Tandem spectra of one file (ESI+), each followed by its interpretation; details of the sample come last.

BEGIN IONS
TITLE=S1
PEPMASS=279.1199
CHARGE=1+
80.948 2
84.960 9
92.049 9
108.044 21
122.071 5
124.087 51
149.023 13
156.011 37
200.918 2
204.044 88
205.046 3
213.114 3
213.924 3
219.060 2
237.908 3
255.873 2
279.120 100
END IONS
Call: The ion is C13H20NaO5+. Another ion of the same compound would help confirm this. Elutes at 143 s.

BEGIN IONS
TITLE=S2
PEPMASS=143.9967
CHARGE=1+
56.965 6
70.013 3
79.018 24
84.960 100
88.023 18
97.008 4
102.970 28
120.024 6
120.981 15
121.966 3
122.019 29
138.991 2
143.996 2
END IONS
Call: Likely inorganic or metal-containing ion. A better scan would help confirm this. Elutes at 140 s.

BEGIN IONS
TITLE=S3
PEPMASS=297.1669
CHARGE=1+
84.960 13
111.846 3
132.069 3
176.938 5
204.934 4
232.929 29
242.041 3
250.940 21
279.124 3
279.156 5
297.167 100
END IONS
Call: Likely inorganic or metal-containing ion. Elutes at 151 s.

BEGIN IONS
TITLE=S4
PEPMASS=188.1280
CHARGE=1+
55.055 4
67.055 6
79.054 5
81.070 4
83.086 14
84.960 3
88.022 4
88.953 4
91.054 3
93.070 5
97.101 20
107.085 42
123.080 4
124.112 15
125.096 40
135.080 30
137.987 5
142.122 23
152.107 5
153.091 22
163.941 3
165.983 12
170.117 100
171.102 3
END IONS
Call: Tentatively 9-amino-9-oxononanoic acid, NC(=O)CCCCCCCC(=O)O (C9H17NO3, [M+H]+). Class: Fatty Acyls. Elutes at 150 s.
Structure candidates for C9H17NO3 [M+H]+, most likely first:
  9-amino-9-oxononanoic acid, NC(=O)CCCCCCCC(=O)O (0.52)
  8-amino-7-oxononanoic acid, CC(N)C(=O)CCCCCC(=O)O (0.07)
  8-amino-2-methyl-8-oxooctanoic acid, CC(CCCCCC(N)=O)C(=O)O (0.05)
  other (0.36)
Peak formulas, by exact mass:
  m/z 170.117 C9H16NO2+ loss of H2O
  m/z 153.091 C9H13O2+ loss of H2O + NH3
  m/z 152.107 C9H14NO+ loss of 2 H2O
  m/z 142.122 C8H16NO+ loss of CH2O2
  m/z 135.080 C9H11O+ loss of 2 H2O + NH3
  m/z 125.096 C8H13O+ loss of CH5NO2
  m/z 124.112 C8H14N+ loss of CH2O2 + H2O
  m/z 123.080 C8H11O+ loss of CH7NO2
  m/z 107.085 C8H11+ loss of CH7NO3
  m/z 97.101 C7H13+ loss of C2H5NO3
  m/z 93.070 C7H9+ loss of C2H9NO3
  m/z 83.086 C6H11+
  m/z 81.070 C6H9+
  m/z 79.054 C6H7+
  m/z 67.055 C5H7+

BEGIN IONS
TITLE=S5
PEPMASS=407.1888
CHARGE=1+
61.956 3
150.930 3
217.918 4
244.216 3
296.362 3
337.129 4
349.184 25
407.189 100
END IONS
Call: Ion formula probably C16H32NaO10+. Elutes at 147 s.
Peak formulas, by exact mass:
  m/z 407.189 C16H32NaO10+ (precursor)
  m/z 349.184 C14H30NaO8+ loss of C2H2O2

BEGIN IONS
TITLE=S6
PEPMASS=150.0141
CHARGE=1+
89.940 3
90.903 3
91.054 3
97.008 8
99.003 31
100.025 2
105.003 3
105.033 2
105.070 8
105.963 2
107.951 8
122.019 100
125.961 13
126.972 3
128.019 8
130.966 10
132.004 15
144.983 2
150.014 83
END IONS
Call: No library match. No confident formula. Mass differences fit H2O to 132.004, CO to 122.019. Elutes at 146 s.

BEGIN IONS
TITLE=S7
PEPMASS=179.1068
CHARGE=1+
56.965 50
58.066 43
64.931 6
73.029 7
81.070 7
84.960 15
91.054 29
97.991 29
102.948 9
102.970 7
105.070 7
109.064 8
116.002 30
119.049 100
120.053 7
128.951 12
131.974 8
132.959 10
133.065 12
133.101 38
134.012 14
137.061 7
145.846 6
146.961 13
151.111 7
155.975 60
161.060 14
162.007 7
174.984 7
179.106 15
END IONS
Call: The ion is C11H15O2+. A better scan would help confirm this. Elutes at 144 s.

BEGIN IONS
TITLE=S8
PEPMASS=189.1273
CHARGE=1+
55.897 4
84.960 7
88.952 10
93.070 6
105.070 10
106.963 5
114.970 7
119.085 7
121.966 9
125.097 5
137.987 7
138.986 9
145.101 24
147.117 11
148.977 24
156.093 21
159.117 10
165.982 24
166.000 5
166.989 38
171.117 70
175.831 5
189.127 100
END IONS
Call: Ion formula probably C13H17O+. Elutes at 135 s.
Structure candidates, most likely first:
  7,9-dimethyl-4-methylidenespiro[4.5]deca-6,9-dien-8-one, C=C1CCCC12C=C(C)C(=O)C(C)=C2 as [M+H]+ (0.13)
  8,11-dimethyltricyclo[5.2.2.01,5]undeca-3,10-dien-9-one, CC1=CC23CC=CC2CC1C(C)C3=O as [M+H]+ (0.11)
  4-Oxo-b-ionone, CC(=O)C=CC1=C(C)C(=O)CCC1(C)C as [M+H-H2O]+ (0.08)
  other (0.68)
Peak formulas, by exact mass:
  m/z 189.127 C13H17O+ (precursor)
  m/z 171.117 C13H15+ loss of H2O
  m/z 159.117 C12H15+ loss of CH2O
  m/z 156.093 C12H12+•
  m/z 147.117 C11H15+ loss of C2H2O
  m/z 145.101 C11H13+ loss of C2H4O
  m/z 125.097 C8H13O+ loss of C5H4
  m/z 119.085 C9H11+ loss of C4H6O
  m/z 105.070 C8H9+ loss of C5H8O
  m/z 93.070 C7H9+ loss of C6H8O

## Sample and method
Acquired on: Q Exactive
Study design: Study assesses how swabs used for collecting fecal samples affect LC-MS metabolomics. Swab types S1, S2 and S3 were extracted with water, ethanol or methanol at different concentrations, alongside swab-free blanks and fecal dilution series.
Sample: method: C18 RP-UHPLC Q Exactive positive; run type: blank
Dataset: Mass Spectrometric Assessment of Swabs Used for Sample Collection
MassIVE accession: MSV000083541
